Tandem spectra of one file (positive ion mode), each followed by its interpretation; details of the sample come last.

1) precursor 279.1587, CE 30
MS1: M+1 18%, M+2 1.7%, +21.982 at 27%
57.0708 9.7% (C4H9+)
121.0287 1.5%
149.0235 100.0% (C8H5O3+)
150.0267 3.1%
Annotation: [M+H]+ of C16H22O4; a weak lead is Dibutyl phthalate, CCCCOC(=O)c1ccccc1C(=O)OCCCC or something close to it. Class: Benzene and substituted derivatives. Estimated probability 0.68. Retention time: 8.9 min.
Chance of each structure for C16H22O4 [M+H]+: Dibutyl phthalate, CCCCOC(=O)c1ccccc1C(=O)OCCCC: 0.68 | Diisobutyl phthalate, CC(C)COC(=O)c1ccccc1C(=O)OCC(C)C: 0.09 | none of these: 0.23

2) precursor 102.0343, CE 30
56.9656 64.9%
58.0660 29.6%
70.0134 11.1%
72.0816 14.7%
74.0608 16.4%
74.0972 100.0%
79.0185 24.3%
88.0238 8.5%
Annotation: No confident formula. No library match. The spectrum may be mixed. Retention time: 8.9 min.

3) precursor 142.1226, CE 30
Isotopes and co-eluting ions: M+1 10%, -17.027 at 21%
55.0552 18.4% (C4H7+ loss of C4H9NO)
60.0453 100.0% (C2H6NO+ loss of C6H10)
70.0134 59.7%
79.0185 89.1%
83.0863 55.5% (C6H11+ loss of C2H5NO)
88.0237 15.9%
142.1228 64.6% (C8H16NO+ precursor)
Annotation: Tentatively N-Cyclohexylacetamide, CC(=O)NC1CCCCC1 (C8H15NO, [M+H]+). Estimated probability 0.63. Retention time: 8.9 min.
Chance of each structure for C8H15NO [M+H]+: N-Cyclohexylacetamide, CC(=O)NC1CCCCC1: 0.63 | none of these: 0.37

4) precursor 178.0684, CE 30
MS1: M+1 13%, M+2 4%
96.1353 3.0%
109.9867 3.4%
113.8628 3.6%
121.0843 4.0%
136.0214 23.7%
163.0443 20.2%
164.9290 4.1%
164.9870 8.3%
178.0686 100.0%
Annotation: Ion formula C10H12NS+; adduct and structure open. This scan alone may not settle the call. Retention time: 8.9 min.

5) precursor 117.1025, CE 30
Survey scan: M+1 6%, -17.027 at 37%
53.0107 1.4%
59.0502 2.0%
72.0452 87.3% (C3H6NO+ loss of C2H7N)
74.0972 100.0% (C4H12N+ loss of HNCO)
100.0762 62.1% (C5H10NO+ loss of NH3)
100.9113 1.7%
117.1026 18.6% (C5H13N2O+ precursor)
Annotation: [M+H]+ of C5H12N2O, probably 1,1-diethylurea, CCN(CC)C(N)=O. Class: Organic carbonic acids and derivatives. Estimated probability 0.75. Retention time: 9.0 min.
Chance of each structure for C5H12N2O [M+H]+: 1,1-diethylurea, CCN(CC)C(N)=O: 0.75 | none of these: 0.25

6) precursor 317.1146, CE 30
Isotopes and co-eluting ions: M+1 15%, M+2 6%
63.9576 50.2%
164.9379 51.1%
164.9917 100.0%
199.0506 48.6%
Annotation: Ion formula C16H22KO4+; adduct and structure open. Another ion of the same compound would help confirm this. Some main peaks are unassigned, so the spectrum may be mixed. Retention time: 9.0 min.

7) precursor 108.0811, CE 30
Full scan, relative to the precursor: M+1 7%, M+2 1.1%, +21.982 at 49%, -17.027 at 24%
55.0722 1.5%
67.0551 3.4% (C5H7+ loss of C2H3N)
91.0382 1.7%
93.0579 6.5% (C6H7N+•)
108.0812 100.0% (C7H10N+ precursor)
Annotation: Ion formula C7H10N+; adduct and structure open. This scan alone may not settle the call. Estimated probability 0.98. Retention time: 9.0 min.

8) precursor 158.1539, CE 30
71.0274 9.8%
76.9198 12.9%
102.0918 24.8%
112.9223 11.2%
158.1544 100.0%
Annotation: Ion formula C9H20NO+; adduct and structure open. The spectrum may be mixed. Retention time: 9.0 min.

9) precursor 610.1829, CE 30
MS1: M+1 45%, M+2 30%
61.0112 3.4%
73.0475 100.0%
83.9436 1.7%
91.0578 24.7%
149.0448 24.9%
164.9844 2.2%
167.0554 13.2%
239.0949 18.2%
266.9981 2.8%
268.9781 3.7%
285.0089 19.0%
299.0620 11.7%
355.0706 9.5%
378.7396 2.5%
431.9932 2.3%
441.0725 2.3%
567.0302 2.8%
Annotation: Reads as siloxane background ion. Estimated probability 0.95. Retention time: 9.0 min.

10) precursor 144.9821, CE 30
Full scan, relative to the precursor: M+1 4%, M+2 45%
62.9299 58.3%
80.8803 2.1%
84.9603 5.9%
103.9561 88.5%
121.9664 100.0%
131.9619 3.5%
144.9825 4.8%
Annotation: Reads as inorganic or metal-containing ion. Estimated probability 0.80. Retention time: 9.0 min.

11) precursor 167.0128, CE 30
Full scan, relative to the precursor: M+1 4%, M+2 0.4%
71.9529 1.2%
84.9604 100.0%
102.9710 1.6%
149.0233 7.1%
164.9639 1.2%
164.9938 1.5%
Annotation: Reads as inorganic or metal-containing ion. Estimated probability 0.80. Retention time: 9.0 min.

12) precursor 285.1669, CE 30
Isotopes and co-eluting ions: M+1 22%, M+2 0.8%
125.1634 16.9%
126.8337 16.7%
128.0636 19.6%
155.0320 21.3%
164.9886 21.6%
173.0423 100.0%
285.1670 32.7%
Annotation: Tentative formulas, best first: C19H25S+ (31% of fragment height). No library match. Retention time: 9.0 min.

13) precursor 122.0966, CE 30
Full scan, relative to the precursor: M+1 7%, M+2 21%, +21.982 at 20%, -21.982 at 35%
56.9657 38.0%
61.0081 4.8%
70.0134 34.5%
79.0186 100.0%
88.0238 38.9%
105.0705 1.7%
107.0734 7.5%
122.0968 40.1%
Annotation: Ion formula C8H12N+; adduct and structure open. This scan alone may not settle the call. Some main peaks are unassigned, so the spectrum may be mixed. Retention time: 9.0 min.

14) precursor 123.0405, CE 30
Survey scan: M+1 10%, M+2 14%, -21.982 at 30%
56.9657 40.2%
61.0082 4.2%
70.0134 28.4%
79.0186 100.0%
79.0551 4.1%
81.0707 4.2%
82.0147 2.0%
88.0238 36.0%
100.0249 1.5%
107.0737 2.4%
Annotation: Likely magnesium adduct ion: MgC4H7N2O+. Estimated probability 0.75. Retention time: 9.0 min.

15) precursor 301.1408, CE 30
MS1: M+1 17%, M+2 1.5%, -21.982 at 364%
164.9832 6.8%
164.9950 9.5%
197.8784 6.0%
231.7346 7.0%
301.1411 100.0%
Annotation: Tentative composition C16H22NaO4+. Retention time: 9.0 min.

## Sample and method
Organism: Homo sapiens
Instrument: Thermo Q Exactive Orbitrap
Strain: T24 bladder cancer cell line
Material: cultured cells
Method: positive mode, reversed phase
Time: 24 h
Sample metadata: chromatography: Reversed phase; Acquity UPLC HSS T3 (150 x 2.1mm,1.8um); sample source: T24 cells
Study: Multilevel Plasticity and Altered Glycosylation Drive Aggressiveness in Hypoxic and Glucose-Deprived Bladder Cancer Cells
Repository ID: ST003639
